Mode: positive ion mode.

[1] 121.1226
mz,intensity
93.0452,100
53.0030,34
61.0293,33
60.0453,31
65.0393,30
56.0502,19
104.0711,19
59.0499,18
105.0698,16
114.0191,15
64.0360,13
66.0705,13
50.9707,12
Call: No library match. No confident formula. tR 1480 s.

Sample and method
Instrument: Q-Exactive MS
Study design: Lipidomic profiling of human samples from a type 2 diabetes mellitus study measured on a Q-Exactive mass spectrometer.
Run type: pooled QC
Title: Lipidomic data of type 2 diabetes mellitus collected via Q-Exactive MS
